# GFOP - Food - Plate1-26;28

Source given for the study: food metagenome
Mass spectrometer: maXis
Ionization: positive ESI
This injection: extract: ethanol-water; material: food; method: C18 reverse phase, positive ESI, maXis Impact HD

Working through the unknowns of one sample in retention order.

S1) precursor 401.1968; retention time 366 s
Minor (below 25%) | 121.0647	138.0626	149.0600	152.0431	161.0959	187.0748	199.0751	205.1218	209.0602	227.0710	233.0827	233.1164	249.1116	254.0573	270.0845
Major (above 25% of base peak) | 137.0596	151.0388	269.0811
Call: Likely formula C23H28O6 ([M+H]+, ion C23H29O6+). (p = 0.87).
Peak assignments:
121.0647 = C8H9O+
137.0596 = C8H9O2+
149.0600 = C9H9O2+
151.0388 = C8H7O3+
161.0959 = C11H13O+
187.0748 = C12H11O2+
199.0751 = C13H11O2+
205.1218 = C13H17O2+
209.0602 = C14H9O2+
227.0710 = C14H11O3+
233.1164 = C14H17O3+
249.1116 = C14H17O4+
254.0573 = C15H10O4+•
269.0811 = C16H13O4+

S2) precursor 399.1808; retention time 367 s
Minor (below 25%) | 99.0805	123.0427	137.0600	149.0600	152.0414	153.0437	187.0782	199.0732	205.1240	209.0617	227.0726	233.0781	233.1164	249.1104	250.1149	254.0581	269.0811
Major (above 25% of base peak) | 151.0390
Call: Likely formula C23H26O6 ([M+H]+, ion C23H27O6+). (p = 0.76).
Peak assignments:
99.0805 = C6H11O+
137.0600 = C8H9O2+
151.0390 = C8H7O3+
269.0811 = C16H13O4+

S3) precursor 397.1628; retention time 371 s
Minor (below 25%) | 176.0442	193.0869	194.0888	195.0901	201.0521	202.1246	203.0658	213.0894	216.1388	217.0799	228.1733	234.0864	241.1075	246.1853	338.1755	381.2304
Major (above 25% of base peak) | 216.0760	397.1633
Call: Ion formula probably C21H26NaO6+. A better scan would help confirm this. (p = 0.68).
Peak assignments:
201.0521 = C10H10NaO3+
216.0760 = C11H13NaO3+•
397.1633 = C21H26NaO6+ (precursor)

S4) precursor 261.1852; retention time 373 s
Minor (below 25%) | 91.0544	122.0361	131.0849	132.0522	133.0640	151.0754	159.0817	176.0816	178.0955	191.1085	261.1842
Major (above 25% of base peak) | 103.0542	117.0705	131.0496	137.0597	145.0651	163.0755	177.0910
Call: Tentatively Paradol, CCCCCCCC(=O)CCc1ccc(O)c(OC)c1 or a related isomer (C17H26O3, [M+H-H2O]+). Class: Phenols. (p = 0.52).
Peak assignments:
91.0544 = C7H7+
103.0542 = C8H7+
117.0705 = C9H9+
131.0496 = C9H7O+
131.0849 = C10H11+
133.0640 = C9H9O+
137.0597 = C8H9O2+
145.0651 = C10H9O+
151.0754 = C9H11O2+
163.0755 = C10H11O2+
177.0910 = C11H13O2+
261.1842 = C17H25O2+ (precursor)
Possible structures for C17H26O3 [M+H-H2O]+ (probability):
Paradol, CCCCCCCC(=O)CCc1ccc(O)c(OC)c1: 0.39
not listed: 0.61

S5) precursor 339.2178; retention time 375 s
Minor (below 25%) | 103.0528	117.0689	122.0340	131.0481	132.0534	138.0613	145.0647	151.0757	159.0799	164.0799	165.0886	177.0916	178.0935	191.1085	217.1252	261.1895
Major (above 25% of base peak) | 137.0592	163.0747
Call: Tentatively CCCCCC(CC(O)CCc1ccc(O)c(OC)c1)OC(C)=O or a related isomer (C19H30O5, [M+H]+). (p = 0.52).
Peak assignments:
137.0592 = C8H9O2+
145.0647 = C10H9O+
151.0757 = C9H11O2+
163.0747 = C10H11O2+
177.0916 = C11H13O2+
Possible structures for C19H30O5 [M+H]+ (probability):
[6]-Gingerdiol 3-monoacetate, CCCCCC(O)CC(CCc1ccc(O)c(OC)c1)OC(C)=O: 0.08
CCCCCC(CC(O)CCc1ccc(O)c(OC)c1)OC(C)=O: 0.06
not listed: 0.86

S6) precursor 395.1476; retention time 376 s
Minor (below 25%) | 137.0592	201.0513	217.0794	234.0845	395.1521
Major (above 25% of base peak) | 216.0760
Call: Tentatively C=CCc1cc(OC)c(OC(C)C(O)c2ccc3c(c2)OCO3)c(OC)c1 or a related isomer (C21H24O6, [M+Na]+). (p = 0.51).
Peak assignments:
201.0513 = C10H10NaO3+
216.0760 = C11H13NaO3+•
Possible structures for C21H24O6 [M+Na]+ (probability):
C=CCc1cc(OC)c(OC(C)C(O)c2ccc3c(c2)OCO3)c(OC)c1: 0.35
not listed: 0.65

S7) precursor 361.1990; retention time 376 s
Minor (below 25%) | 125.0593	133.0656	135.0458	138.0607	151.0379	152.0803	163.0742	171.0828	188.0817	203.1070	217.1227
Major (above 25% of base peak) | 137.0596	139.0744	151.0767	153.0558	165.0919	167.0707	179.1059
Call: Likely formula C19H30O5 ([M+Na]+, ion C19H30NaO5+). A better scan would help confirm this. (p = 0.89).
Peak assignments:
125.0593 = C7H9O2+
133.0656 = C9H9O+
137.0596 = C8H9O2+
139.0744 = C8H11O2+
165.0919 = C10H13O2+
167.0707 = C9H11O3+
179.1059 = C11H15O2+
188.0817 = C10H13NaO2+•
203.1070 = C13H15O2+
217.1227 = C14H17O2+
Possible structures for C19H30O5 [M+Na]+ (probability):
CCCCCC(CC(O)CCc1ccc(O)c(OC)c1)OC(C)=O: 0.14
[6]-Gingerdiol 3-monoacetate, CCCCCC(O)CC(CCc1ccc(O)c(OC)c1)OC(C)=O: 0.05
not listed: 0.81

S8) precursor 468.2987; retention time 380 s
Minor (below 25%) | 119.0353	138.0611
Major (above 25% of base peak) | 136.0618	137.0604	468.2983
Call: Ion formula probably C26H38N5O3+. (p = 0.76).
Peak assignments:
136.0618 = C5H6N5+
137.0604 = C8H9O2+
468.2983 = C26H38N5O3+ (precursor)

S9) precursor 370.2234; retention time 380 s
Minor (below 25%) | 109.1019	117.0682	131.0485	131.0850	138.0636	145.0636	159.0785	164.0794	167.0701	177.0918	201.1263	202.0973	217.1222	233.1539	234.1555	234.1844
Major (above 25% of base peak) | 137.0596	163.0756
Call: Tentatively [4]-Gingerdiol 3,5-diacetate, CCCC(CC(CCc1ccc(O)c(OC)c1)OC(C)=O)OC(C)=O (C19H28O6, [M+NH4]+). Class: Phenols. (p = 0.54).
Peak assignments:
131.0485 = C9H7O+
137.0596 = C8H9O2+
163.0756 = C10H11O2+
177.0918 = C11H13O2+
233.1539 = C15H21O2+
Possible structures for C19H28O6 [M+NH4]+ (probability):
[4]-Gingerdiol 3,5-diacetate, CCCC(CC(CCc1ccc(O)c(OC)c1)OC(C)=O)OC(C)=O: 0.54
CCCC(CC(CCc1ccc(OC)c(O)c1)OC(C)=O)OC(C)=O: 0.13
not listed: 0.33

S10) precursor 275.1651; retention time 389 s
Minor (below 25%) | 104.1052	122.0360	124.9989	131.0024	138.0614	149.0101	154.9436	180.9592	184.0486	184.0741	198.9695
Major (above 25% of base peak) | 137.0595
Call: Ion formula probably C17H23O3+. (p = 0.77).
Peak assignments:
137.0595 = C8H9O2+
Possible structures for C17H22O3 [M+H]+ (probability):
2-Butyl-5-[2-(4-hydroxy-3-methoxyphenyl)ethyl]furan, CCCCc1ccc(CCc2ccc(O)c(OC)c2)o1: 0.18
not listed: 0.82

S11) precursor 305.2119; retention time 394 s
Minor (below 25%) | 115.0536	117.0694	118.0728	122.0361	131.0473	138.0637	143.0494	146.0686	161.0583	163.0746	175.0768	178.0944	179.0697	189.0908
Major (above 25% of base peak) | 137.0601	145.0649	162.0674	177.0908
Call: Likely 8-Gingerol, CCCCCCCC(O)CC(=O)CCc1ccc(O)c(OC)c1 (C19H30O4, [M+H-H2O]+). Class: Phenols. (p = 0.73).
Peak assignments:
115.0536 = C9H7+
117.0694 = C9H9+
137.0601 = C8H9O2+ (*Cc1ccc(O)c(OC)c1)
143.0494 = C10H7O+
145.0649 = C10H9O+
162.0674 = C10H10O2+•
163.0746 = C10H11O2+
177.0908 = C11H13O2+
189.0908 = C12H13O2+
Possible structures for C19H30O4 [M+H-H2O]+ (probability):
8-Gingerol, CCCCCCCC(O)CC(=O)CCc1ccc(O)c(OC)c1: 0.73
not listed: 0.27

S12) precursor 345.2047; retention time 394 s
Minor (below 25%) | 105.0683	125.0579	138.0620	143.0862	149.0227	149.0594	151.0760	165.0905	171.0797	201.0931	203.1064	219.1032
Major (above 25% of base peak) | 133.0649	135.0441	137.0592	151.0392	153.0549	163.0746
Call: Ion formula probably C19H30NaO4+. This ion alone may not settle the call. (p = 0.60).
Peak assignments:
125.0579 = C5H10NaO2+
133.0649 = C9H9O+
135.0441 = C8H7O2+
137.0592 = C8H9O2+
143.0862 = C11H11+
149.0227 = C8H5O3+
149.0594 = C9H9O2+
151.0392 = C8H7O3+
151.0760 = C9H11O2+
153.0549 = C8H9O3+
163.0746 = C10H11O2+
165.0905 = C10H13O2+
171.0797 = C12H11O+
203.1064 = C13H15O2+

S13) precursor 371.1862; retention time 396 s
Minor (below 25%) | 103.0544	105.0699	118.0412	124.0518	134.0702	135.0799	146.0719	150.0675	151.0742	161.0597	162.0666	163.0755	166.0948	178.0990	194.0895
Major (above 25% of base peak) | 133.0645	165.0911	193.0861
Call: Tentatively C=CCc1cc(OC)c(OC(C)C(O)c2ccc(OC)c(OC)c2)c(OC)c1 (C22H28O6, [M+H-H2O]+). (p = 0.56).
Peak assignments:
105.0699 = C8H9+
118.0412 = C8H6O+•
133.0645 = C9H9O+
135.0799 = C9H11O+
150.0675 = C9H10O2+•
161.0597 = C10H9O2+
163.0755 = C10H11O2+
165.0911 = C10H13O2+
178.0990 = C11H14O2+•
193.0861 = C11H13O3+
Possible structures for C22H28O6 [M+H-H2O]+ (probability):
C=CCc1cc(OC)c(OC(C)C(O)c2ccc(OC)c(OC)c2)c(OC)c1: 0.56
C=CCc1cc(OC)c(OC(C)C(OC)c2ccc(O)c(OC)c2)c(OC)c1: 0.11
not listed: 0.33

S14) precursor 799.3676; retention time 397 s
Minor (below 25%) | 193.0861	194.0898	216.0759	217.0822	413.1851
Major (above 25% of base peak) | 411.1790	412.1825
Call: Ion formula probably C44H56NaO12+. (p = 0.70).
Peak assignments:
193.0861 = C11H13O3+
216.0759 = C11H13NaO3+•

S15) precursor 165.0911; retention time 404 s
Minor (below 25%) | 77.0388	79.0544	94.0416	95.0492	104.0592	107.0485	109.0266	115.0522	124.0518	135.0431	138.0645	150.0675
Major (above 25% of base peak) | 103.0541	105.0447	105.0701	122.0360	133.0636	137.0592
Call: Tentatively Isoeugenol, CC=Cc1ccc(O)c(OC)c1 or a related isomer (C10H12O2, [M+H]+). Class: Phenols. (p = 0.57).
Peak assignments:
77.0388 = C6H5+
79.0544 = C6H7+
94.0416 = C6H6O+•
95.0492 = C6H7O+
103.0541 = C8H7+
105.0701 = C8H9+
122.0360 = C7H6O2+•
135.0431 = C8H7O2+
137.0592 = C8H9O2+
Possible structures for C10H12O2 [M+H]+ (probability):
Isoeugenol, CC=Cc1ccc(O)c(OC)c1: 0.34
2-methoxy-5-[(E)-prop-1-enyl]phenol, CC=Cc1ccc(OC)c(O)c1: 0.07
not listed: 0.59

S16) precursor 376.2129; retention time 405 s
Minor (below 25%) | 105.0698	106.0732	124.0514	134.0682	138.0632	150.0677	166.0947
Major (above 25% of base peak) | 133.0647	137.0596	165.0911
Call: Tentatively C=CCc1cc(OC)c(OC(C)Cc2ccc(O)c(OC)c2)c(OC)c1 (C21H26O5, [M+NH4]+). Class: Phenols. (p = 0.65).
Peak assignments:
105.0698 = C8H9+
133.0647 = C9H9O+
137.0596 = C8H9O2+
165.0911 = C10H13O2+
Possible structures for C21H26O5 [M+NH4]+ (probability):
C=CCc1cc(OC)c(OC(C)Cc2ccc(O)c(OC)c2)c(OC)c1: 0.65
not listed: 0.35

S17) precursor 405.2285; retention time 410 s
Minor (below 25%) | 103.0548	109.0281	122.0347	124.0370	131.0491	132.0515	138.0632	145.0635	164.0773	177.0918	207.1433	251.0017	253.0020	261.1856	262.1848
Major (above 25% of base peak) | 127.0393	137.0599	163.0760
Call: Likely formula C23H32O6 ([M+H]+, ion C23H33O6+). (p = 0.88).
Peak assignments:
109.0281 = C6H5O2+
127.0393 = C6H7O3+
131.0491 = C9H7O+
137.0599 = C8H9O2+
163.0760 = C10H11O2+
177.0918 = C11H13O2+
261.1856 = C17H25O2+

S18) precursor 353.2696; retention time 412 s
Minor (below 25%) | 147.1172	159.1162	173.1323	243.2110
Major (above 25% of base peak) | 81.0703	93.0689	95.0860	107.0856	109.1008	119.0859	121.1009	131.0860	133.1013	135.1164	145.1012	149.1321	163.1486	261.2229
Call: The ion is C21H37O4+. Class: Fatty Acyls. (p = 1.00).
Peak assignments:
81.0703 = C6H9+
93.0689 = C7H9+
95.0860 = C7H11+
107.0856 = C8H11+
109.1008 = C8H13+
119.0859 = C9H11+
121.1009 = C9H13+
131.0860 = C10H11+
133.1013 = C10H13+
135.1164 = C10H15+
145.1012 = C11H13+
147.1172 = C11H15+
149.1321 = C11H17+
159.1162 = C12H15+
163.1486 = C12H19+
173.1323 = C13H17+
243.2110 = C18H27+

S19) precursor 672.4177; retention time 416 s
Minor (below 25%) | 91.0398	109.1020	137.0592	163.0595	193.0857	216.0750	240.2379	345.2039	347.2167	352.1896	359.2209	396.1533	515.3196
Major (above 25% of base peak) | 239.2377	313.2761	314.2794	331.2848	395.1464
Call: Ion formula probably C31H62NO14+. Class: Glycerolipids. (p = 0.80).
Peak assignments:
91.0398 = C3H7O3+
109.1020 = C8H13+
137.0592 = C8H9O2+
163.0595 = C6H11O5+
193.0857 = C11H13O3+
239.2377 = C16H31O+
313.2761 = C22H35N+•
331.2848 = C19H39O4+
352.1896 = C22H26NO3+
359.2209 = C22H31O4+

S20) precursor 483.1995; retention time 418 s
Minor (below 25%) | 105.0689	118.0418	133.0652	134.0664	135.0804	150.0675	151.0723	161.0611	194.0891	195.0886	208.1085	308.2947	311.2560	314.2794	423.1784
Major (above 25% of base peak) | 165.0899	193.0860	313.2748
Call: Ion formula probably C25H32NaO8+. This spectrum alone may not be enough to confirm it. (p = 0.68).
Peak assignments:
105.0689 = C8H9+
133.0652 = C9H9O+
150.0675 = C9H10O2+•
193.0860 = C11H13O3+
208.1085 = C12H16O3+•
423.1784 = C23H28NaO6+
Possible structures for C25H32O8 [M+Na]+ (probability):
C=CCc1cc(OC)c(OC(C)C(OC(C)=O)c2cc(OC)c(OC)c(OC)c2)c(OC)c1: 0.36
not listed: 0.64

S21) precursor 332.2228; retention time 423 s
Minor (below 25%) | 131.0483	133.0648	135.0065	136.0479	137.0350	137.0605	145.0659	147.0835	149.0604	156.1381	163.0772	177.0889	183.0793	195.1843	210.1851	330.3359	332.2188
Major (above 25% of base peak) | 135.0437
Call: Ion formula probably C20H30NO3+. Class: Benzodioxoles. (p = 0.86).
Peak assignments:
131.0483 = C9H7O+
135.0437 = C8H7O2+
137.0605 = C8H9O2+
149.0604 = C9H9O2+
210.1851 = C13H24NO+
332.2188 = C20H30NO3+ (precursor)

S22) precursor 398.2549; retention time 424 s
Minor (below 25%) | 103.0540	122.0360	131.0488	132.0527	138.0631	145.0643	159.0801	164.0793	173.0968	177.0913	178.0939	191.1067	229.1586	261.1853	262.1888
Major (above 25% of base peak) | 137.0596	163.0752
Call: Tentatively Diacetoxy-6-gingerdiol, CCCCCC(CC(CCc1ccc(O)c(OC)c1)OC(C)=O)OC(C)=O or a related isomer (C21H32O6, [M+NH4]+). Class: Fatty Acyls. (p = 0.65).
Peak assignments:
131.0488 = C9H7O+
137.0596 = C8H9O2+
145.0643 = C10H9O+
163.0752 = C10H11O2+
177.0913 = C11H13O2+
261.1853 = C17H25O2+
Possible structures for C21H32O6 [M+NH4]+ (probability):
Diacetoxy-6-gingerdiol, CCCCCC(CC(CCc1ccc(O)c(OC)c1)OC(C)=O)OC(C)=O: 0.65
not listed: 0.35

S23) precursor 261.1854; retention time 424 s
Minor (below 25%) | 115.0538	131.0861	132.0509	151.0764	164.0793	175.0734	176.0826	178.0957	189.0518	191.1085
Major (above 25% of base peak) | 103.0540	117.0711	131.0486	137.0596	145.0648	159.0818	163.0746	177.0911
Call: Tentatively Paradol, CCCCCCCC(=O)CCc1ccc(O)c(OC)c1 or a related isomer (C17H26O3, [M+H-H2O]+). Class: Phenols. (p = 0.52).
Peak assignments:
103.0540 = C8H7+
115.0538 = C9H7+
131.0486 = C9H7O+
131.0861 = C10H11+
137.0596 = C8H9O2+
145.0648 = C10H9O+
151.0764 = C9H11O2+
163.0746 = C10H11O2+
177.0911 = C11H13O2+
Possible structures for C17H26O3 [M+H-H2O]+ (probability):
Paradol, CCCCCCCC(=O)CCc1ccc(O)c(OC)c1: 0.39
not listed: 0.61

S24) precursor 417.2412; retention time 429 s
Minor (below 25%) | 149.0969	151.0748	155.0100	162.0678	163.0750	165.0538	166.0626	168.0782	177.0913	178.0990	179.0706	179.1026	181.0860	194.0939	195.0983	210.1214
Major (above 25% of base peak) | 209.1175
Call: Ion formula probably C21H38O6P+. This ion alone may not settle the call. (p = 0.70).
Peak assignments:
178.0990 = C11H14O2+•
181.0860 = C10H13O3+
194.0939 = C11H14O3+•
209.1175 = C12H17O3+

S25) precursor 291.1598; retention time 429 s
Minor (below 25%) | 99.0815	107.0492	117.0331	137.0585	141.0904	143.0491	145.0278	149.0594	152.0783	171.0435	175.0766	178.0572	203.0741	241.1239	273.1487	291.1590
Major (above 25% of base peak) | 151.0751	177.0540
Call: Tentatively [6]-Dehydrogingerdione, CCCCCC(=O)CC(=O)C=Cc1ccc(O)c(OC)c1 (C17H22O4, [M+H]+). (p = 0.65).
Peak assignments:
107.0492 = C7H7O+
141.0904 = C8H13O2+
143.0491 = C10H7O+
145.0278 = C9H5O2+
149.0594 = C9H9O2+
151.0751 = C9H11O2+
177.0540 = C10H9O3+
273.1487 = C17H21O3+
291.1590 = C17H23O4+ (precursor)
Possible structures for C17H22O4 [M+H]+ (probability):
[6]-Dehydrogingerdione, CCCCCC(=O)CC(=O)C=Cc1ccc(O)c(OC)c1: 0.65
not listed: 0.35
